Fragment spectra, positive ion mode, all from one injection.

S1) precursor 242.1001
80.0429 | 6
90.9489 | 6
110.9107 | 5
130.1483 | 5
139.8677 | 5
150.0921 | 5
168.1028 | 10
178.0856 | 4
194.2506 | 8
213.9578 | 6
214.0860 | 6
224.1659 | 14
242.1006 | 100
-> Tentative composition C9H17NNaO5+. Another ion of the same compound would help confirm this. Elutes at 94 s.

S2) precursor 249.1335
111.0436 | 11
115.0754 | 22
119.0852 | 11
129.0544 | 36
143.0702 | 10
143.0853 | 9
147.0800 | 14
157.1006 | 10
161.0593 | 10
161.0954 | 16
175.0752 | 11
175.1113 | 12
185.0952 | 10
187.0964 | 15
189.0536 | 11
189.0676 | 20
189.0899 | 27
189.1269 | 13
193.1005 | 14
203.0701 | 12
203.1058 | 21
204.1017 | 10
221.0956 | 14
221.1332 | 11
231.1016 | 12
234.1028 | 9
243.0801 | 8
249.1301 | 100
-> Fragments with one fitting formula: 143.0702 C7H11O3+, 129.0544 C6H9O3+, 115.0754 C6H11O2+. Formula: undetermined. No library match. Elutes at 412 s.

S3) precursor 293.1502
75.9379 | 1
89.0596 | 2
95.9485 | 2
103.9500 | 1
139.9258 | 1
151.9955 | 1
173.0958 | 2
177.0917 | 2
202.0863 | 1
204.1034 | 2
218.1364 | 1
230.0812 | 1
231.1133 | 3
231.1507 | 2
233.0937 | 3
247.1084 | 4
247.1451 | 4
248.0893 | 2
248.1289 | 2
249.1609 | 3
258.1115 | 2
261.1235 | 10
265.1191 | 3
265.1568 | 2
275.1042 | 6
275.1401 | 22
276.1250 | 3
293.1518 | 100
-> Mass differences fit H2O to 275.1401, CH4O to 261.1235, CH2O2 to 247.1451, C2H6O to 247.1084. Fragments with one fitting formula: 89.0596 C4H9O2+. Formula: undetermined. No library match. Elutes at 173 s.

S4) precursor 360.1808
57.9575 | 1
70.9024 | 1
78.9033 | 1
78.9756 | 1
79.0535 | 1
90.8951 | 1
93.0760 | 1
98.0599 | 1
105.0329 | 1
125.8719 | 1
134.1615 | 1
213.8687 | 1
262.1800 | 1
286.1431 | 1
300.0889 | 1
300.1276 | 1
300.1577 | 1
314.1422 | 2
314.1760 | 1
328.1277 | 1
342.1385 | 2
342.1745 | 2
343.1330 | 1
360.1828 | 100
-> Tentative composition C20H26NO5+. Elutes at 326 s.

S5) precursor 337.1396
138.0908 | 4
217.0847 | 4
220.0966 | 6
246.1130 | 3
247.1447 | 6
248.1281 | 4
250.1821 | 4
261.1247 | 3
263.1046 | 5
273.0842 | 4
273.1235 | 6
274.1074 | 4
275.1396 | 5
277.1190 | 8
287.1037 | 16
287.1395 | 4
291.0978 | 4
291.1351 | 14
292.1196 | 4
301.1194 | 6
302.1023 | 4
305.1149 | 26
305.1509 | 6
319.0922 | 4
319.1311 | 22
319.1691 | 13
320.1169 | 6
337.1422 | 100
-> Mass differences fit 2 H2O to 301.1194, CH2O2 to 291.1351, C2H4O2 to 277.1190, CH2O2 + H2O to 273.1235. Formula: undetermined. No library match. Elutes at 228 s.

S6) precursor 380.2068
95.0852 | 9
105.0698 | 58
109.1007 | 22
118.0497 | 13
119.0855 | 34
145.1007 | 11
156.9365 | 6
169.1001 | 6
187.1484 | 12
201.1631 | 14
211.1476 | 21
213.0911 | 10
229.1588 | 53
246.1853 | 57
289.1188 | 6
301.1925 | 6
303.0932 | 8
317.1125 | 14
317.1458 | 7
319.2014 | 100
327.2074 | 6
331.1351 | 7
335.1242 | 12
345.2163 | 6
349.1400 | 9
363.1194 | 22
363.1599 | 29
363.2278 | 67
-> Tentative composition C20H30NO6+. Elutes at 196 s.
Assigned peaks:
95.0852: C7H11+
105.0698: C8H9+
109.1007: C8H13+
118.0497: C4H8NO3+
119.0855: C9H11+
145.1007: C11H13+
187.1484: C14H19+ loss of C6H11NO6
201.1631: C15H21+ loss of C5H9NO6
211.1476: C16H19+ loss of C4H11NO6
229.1588: C16H21O+ loss of C4H9NO5
246.1853: C16H24NO+ loss of C4H6O5
Chance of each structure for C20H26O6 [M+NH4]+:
Enmein, C=C1C(=O)C23CC1CCC2C12COC(O)C1C(C)(C)C(O)CC2OC3=O 14%
something else 86%

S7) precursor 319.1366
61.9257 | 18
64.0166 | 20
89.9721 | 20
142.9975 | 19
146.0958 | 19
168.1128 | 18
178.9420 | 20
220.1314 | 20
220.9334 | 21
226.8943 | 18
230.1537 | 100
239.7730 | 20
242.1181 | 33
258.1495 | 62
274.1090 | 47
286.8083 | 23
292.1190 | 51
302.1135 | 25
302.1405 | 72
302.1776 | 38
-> Fragments with one fitting formula: 168.1128 C8H14N3O+. Formula: undetermined. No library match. Elutes at 176 s.

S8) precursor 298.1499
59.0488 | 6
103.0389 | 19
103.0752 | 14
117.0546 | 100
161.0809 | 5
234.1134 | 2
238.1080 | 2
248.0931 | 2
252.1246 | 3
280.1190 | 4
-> Tentatively COC(=O)COCCOCCOCCOCC(=O)O (C11H20O8, [M+NH4]+). Elutes at 278 s.
Assigned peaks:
59.0488: C3H7O+
103.0389: C4H7O3+ loss of C7H17NO5
103.0752: C5H11O2+ loss of C6H13NO6
117.0546: C5H9O3+ loss of C6H15NO5
161.0809: C7H13O4+ loss of C4H11NO4
Chance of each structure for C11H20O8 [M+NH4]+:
COC(=O)COCCOCCOCCOCC(=O)O 55%
something else 45%

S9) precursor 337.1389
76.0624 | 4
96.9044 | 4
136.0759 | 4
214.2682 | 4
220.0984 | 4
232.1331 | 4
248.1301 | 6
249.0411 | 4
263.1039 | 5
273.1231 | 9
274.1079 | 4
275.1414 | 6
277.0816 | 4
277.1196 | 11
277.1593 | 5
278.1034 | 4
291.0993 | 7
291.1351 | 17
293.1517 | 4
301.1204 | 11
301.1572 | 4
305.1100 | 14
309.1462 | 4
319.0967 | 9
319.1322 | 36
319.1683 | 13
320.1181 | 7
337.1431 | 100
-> Mass differences fit CH2O2 + H2O to 273.1231. Fragments with one fitting formula: 136.0759 C8H10NO+. Formula: undetermined. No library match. Elutes at 173 s.

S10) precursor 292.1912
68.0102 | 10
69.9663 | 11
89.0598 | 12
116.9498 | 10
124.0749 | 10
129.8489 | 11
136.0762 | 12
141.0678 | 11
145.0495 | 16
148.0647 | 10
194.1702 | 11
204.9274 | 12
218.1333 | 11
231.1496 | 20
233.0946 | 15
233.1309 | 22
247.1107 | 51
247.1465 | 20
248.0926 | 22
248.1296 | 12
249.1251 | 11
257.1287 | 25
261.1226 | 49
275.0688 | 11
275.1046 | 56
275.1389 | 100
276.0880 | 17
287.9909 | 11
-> Fragments with one fitting formula: 136.0762 C8H10NO+, 89.0598 C4H9O2+. Formula: undetermined. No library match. Elutes at 142 s.

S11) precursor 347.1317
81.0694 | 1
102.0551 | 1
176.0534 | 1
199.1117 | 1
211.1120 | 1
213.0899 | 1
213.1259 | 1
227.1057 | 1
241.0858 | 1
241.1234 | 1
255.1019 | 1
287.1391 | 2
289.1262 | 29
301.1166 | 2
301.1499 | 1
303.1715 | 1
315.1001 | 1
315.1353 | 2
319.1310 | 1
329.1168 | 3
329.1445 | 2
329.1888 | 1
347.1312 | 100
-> Tentative composition C13H24NaO9+. Elutes at 304 s.
Assigned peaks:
289.1262: C11H22NaO7+ loss of C2H2O2
347.1312: C13H24NaO9+ precursor
Chance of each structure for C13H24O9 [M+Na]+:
COC(=O)COCCOCCOCCOCCOCC(=O)O 46%
something else 54%

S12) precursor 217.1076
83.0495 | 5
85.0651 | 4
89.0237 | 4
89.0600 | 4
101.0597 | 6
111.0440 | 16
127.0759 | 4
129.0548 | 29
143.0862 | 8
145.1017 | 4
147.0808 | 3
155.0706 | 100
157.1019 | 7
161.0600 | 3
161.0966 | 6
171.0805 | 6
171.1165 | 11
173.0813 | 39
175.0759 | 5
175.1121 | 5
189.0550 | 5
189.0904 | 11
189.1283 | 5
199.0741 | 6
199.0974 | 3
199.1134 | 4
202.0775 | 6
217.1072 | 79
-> Tentatively Lactone G (AA-DEG), O=C1CCCCC(=O)OCCOCCO1 or a related isomer (C10H16O5, [M+H]+). Elutes at 413 s.
Assigned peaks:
83.0495: C5H7O+ loss of C5H10O4
85.0651: C5H9O+ loss of C5H8O4
89.0600: C4H9O2+ loss of C6H8O3
101.0597: C5H9O2+ loss of C5H8O3
111.0440: C6H7O2+ loss of C4H10O3
127.0759: C7H11O2+ loss of C3H6O3
129.0548: C6H9O3+ loss of C4H8O2
155.0706: C8H11O3+ loss of C2H6O2
173.0813: C8H13O4+ loss of C2H4O
217.1072: C10H17O5+ precursor
Chance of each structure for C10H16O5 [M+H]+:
Lactone G (AA-DEG), O=C1CCCCC(=O)OCCOCCO1 29%
something else 71%

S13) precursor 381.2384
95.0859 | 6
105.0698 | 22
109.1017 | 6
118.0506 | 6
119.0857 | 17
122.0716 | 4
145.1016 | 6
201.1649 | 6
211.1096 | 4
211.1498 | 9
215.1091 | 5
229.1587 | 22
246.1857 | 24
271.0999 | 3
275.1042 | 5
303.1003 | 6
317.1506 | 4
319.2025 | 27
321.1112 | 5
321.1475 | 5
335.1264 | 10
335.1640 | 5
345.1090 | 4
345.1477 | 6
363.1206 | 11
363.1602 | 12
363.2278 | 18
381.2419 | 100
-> Mass differences fit H2O to 363.2278. Formula candidates: C20H33N2O5+ (55% of fragment height). Top candidate: [M+H]+ of C20H32N2O5. If C20H33N2O5+: fragment formulas: 363.2278 C20H31N2O4+, 319.2025 C18H27N2O3+, 246.1857 C16H24NO+, 229.1587 C16H21O+, 145.1016 C11H13+, 119.0857 C9H11+, 118.0506 C4H8NO3+, 109.1017 C8H13+, 105.0698 C8H9+, 95.0859 C7H11+. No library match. Elutes at 190 s.

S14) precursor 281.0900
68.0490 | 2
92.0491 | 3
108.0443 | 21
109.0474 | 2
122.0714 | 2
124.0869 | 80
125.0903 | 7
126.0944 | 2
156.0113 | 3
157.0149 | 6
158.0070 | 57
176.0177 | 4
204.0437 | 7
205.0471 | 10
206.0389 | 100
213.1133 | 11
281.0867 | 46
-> Fragments with one fitting formula: 124.0869 C6H10N3+, 108.0443 C6H6NO+. Formula: undetermined. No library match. Elutes at 313 s.

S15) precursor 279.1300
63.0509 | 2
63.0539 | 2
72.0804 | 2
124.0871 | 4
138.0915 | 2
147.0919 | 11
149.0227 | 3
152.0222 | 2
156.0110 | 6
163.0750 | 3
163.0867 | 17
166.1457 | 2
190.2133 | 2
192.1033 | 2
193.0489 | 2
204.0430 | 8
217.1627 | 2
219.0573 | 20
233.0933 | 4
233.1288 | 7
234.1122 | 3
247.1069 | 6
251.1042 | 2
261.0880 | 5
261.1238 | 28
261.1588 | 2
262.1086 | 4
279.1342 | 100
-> Fragments with one fitting formula: 138.0915 C8H12NO+, 72.0804 C4H10N+. Formula: undetermined. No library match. Elutes at 127 s.

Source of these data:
Source given for the study: environmental samples
Mass spectrometer: Q Exactive
Preparation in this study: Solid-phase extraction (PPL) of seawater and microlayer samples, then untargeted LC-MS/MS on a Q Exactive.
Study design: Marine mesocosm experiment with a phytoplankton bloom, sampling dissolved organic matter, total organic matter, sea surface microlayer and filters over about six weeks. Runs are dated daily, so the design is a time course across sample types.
Setting: seaspray mesocosm
Extract: solid-phase extraction (PPL)
Material: total organic matter
Project: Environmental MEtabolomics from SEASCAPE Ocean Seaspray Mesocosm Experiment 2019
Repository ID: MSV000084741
